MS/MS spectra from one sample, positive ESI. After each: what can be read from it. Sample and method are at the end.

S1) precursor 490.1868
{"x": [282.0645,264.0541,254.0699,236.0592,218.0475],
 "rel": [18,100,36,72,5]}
Candidate ion formulas, none certain: C23H33NNaO7S+ (93% of fragment height). It comes off at 176 s.

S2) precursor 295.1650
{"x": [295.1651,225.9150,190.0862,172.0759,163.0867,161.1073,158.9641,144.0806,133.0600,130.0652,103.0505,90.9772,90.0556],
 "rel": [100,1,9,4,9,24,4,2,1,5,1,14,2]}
By mass alone: 161.1073 C10H13N2+, 144.0806 C10H10N+, 130.0652 C9H8N+, 90.0556 C3H8NO2+. It comes off at 137 s.

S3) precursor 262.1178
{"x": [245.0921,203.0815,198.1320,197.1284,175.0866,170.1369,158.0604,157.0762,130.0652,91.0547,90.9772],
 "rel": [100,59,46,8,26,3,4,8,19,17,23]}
Ion C13H16N3O3+, likely [M+H]+ of C13H15N3O3; structure open. It comes off at 139 s.
Candidates for C13H15N3O3 [M+H]+, with the chance of each: 2-[(2S,5S)-5-benzyl-3,6-dioxopiperazin-2-yl]acetamide, NC(=O)CC1NC(=O)C(Cc2ccccc2)NC1=O (in silico) (21%); not listed (79%)
Fragment ions: m/z 245.0921 C13H13N2O3+ (NH3 lost); m/z 203.0815 C11H11N2O2+ (C2H5NO lost); m/z 175.0866 C10H11N2O+ (C3H5NO2 lost); m/z 158.0604 C10H8NO+; m/z 157.0762 C10H9N2+; m/z 130.0652 C9H8N+; m/z 91.0547 C7H7+

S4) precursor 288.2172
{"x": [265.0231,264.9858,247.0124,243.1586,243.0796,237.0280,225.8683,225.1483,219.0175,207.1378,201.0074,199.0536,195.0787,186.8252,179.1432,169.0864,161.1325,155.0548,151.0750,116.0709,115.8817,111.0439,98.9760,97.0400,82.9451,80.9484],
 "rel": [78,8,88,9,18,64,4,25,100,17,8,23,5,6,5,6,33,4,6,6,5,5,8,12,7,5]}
Ion C15H30NO4+, likely [M+NH4]+ of C15H26O4; structure open. Much of the strong signal is not assigned to this ion. It comes off at 54 s.

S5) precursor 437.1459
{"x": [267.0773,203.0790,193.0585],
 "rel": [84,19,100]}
Candidate ion formulas, none certain: C22H21N4O6+ (93% of fragment height). It comes off at 67 s.

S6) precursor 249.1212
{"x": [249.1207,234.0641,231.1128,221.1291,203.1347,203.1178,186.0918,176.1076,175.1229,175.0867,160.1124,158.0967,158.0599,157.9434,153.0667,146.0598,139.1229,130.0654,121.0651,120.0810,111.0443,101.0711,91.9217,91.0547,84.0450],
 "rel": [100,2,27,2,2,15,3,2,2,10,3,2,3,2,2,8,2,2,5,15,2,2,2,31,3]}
Ion C11H18N2NaO3+, likely [M+Na]+ of C11H18N2O3; structure open. Class: Carboxylic acids and derivatives. This ion alone may not settle the call. It comes off at 172 s.
Fragment ions: m/z 249.1207 C11H18N2NaO3+ precursor; m/z 176.1076 C11H14NO+ (H4NNaO2 lost); m/z 175.1229 C11H15N2+ (H3NaO3 lost); m/z 175.0867 C10H11N2O+ (CH7NaO2 lost); m/z 160.1124 C11H14N+ (H4NNaO3 lost); m/z 158.0967 C11H12N+ (H6NNaO3 lost); m/z 158.0599 C10H8NO+ (CH10NNaO2 lost); m/z 146.0598 C9H8NO+; m/z 139.1229 C8H15N2+; m/z 130.0654 C9H8N+; m/z 121.0651 C8H9O+; m/z 120.0810 C8H10N+; m/z 111.0443 C6H7O2+; m/z 101.0711 C4H9N2O+; m/z 91.0547 C7H7+; m/z 84.0450 C4H6NO+

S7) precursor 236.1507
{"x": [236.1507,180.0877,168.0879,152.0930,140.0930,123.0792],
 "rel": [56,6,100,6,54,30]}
Candidate ion formulas, none certain: C11H18N5O+ (96% of fragment height). If C11H18N5O+: main product ions: 180.0877 C7H10N5O+, 168.0879 C6H10N5O+, 152.0930 C6H10N5+, 140.0930 C5H10N5+. Precursor loses C5H8 to 168.0879. It comes off at 160 s.

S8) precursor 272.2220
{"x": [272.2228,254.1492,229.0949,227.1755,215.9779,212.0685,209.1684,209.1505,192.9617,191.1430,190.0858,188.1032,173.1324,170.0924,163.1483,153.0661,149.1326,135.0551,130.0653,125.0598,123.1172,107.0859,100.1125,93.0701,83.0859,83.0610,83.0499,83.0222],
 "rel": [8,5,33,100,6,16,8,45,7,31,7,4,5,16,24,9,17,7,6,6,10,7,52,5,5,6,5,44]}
The ion is C15H30NO3+. It comes off at 157 s.

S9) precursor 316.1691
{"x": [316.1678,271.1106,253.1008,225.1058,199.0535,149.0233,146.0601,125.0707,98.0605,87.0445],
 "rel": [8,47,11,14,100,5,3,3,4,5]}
Candidate ion formulas, none certain: C14H26N3O3S+ (91% of fragment height). If right, neutral C14H25N3O3S, [M+H]+. If C14H26N3O3S+: fragments: 271.1106 C12H19N2O3S+, 253.1008 C12H17N2O2S+, 225.1058 C11H17N2OS+, 199.0535 C8H11N2O2S+, 149.0233 C8H5O3+, 87.0445 C4H7O2+. Precursor loses C2H7N to 271.1106, C3H9NO2 to 225.1058. It comes off at 167 s.

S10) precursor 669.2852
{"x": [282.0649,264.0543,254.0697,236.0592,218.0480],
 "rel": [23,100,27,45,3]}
Unknown. It comes off at 178 s.

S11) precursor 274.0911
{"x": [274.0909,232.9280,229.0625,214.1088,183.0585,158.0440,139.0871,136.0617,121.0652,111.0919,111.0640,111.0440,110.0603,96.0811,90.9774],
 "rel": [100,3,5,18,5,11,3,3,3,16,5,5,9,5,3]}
Ion formula probably C10H13N5NaO3+. This ion alone may not settle the call. It comes off at 58 s.
Fragment ions: m/z 274.0909 C10H13N5NaO3+ precursor; m/z 158.0440 C5H5N5Na+; m/z 139.0871 C7H11N2O+; m/z 136.0617 C5H6N5+; m/z 111.0919 C6H11N2+; m/z 111.0440 C6H7O2+; m/z 110.0603 C6H8NO+; m/z 96.0811 C6H10N+

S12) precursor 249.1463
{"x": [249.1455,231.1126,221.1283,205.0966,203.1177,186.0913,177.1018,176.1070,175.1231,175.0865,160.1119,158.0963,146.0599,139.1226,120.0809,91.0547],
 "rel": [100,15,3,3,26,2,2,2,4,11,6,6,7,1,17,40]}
No annotation. It comes off at 164 s.

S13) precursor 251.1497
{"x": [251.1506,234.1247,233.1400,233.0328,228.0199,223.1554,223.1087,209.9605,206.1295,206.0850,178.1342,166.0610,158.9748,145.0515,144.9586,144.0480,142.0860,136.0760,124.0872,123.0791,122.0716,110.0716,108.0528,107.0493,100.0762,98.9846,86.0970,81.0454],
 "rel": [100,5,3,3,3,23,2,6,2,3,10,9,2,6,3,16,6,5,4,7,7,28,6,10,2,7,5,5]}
Ion formula probably C12H19N4O2+. It comes off at 68 s.
Candidates for C12H18N4O2 [M+H]+, with the chance of each: CC(=CCCO)N(C=O)Cc1cnc(C)nc1N (20%); Cyclo(histidyl-leucyl), CC(C)CC1NC(=O)C(Cc2cnc[nH]2)NC1=O (12%); not listed (68%)
Fragment ions: m/z 251.1506 C12H19N4O2+ precursor; m/z 234.1247 C12H16N3O2+ (NH3 lost); m/z 233.1400 C12H17N4O+ (H2O lost); m/z 223.1554 C11H19N4O+ (CO lost); m/z 206.1295 C11H16N3O+ (CH3NO lost); m/z 178.1342 C10H16N3+ (C2H3NO2 lost); m/z 166.0610 C7H8N3O2+ (C5H11N lost); m/z 142.0860 C7H12NO2+; m/z 136.0760 C8H10NO+; m/z 124.0872 C6H10N3+; m/z 123.0791 C6H9N3+•; m/z 122.0716 C6H8N3+; m/z 110.0716 C5H8N3+; m/z 107.0493 C7H7O+; m/z 100.0762 C5H10NO+; m/z 86.0970 C5H12N+; m/z 81.0454 C4H5N2+

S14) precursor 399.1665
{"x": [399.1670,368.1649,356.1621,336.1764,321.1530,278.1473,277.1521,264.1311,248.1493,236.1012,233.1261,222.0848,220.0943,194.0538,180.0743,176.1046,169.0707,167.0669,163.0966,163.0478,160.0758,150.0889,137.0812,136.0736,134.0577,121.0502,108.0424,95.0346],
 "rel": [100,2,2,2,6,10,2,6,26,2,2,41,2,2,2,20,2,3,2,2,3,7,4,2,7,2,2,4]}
Candidate ion formulas, none certain: C18H28N2O6P+ (92% of fragment height). By mass alone: 137.0812 C5H13O4+. It comes off at 175 s.

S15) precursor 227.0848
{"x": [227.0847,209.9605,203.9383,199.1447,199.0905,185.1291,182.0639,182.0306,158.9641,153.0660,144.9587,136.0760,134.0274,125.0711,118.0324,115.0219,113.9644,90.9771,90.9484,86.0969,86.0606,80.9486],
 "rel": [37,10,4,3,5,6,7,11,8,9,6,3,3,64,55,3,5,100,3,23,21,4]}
Ion formula probably C10H15N2O2S+. This ion alone may not settle the call. It comes off at 77 s.
Fragment ions: m/z 227.0847 C10H15N2O2S+ precursor; m/z 199.0905 C9H15N2OS+ (CO lost); m/z 182.0639 C9H12NOS+ (CH3NO lost); m/z 153.0660 C7H9N2O2+ (C3H6S lost); m/z 125.0711 C6H9N2O+; m/z 118.0324 C4H8NOS+; m/z 113.9644 C3NO2S+; m/z 86.0969 C5H12N+; m/z 86.0606 C4H8NO+

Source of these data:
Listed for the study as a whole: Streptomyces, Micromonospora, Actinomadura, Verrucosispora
MS platform: Q Exactive
Study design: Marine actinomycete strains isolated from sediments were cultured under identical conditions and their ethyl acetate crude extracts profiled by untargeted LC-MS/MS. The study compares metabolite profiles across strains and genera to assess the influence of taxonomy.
Strain: PTE-036
Medium: medium A1
Time: 7 days
Material: bacterial culture crude extract
Extract: ethyl acetate
Method: Q Exactive, C18, positive mode
Dataset: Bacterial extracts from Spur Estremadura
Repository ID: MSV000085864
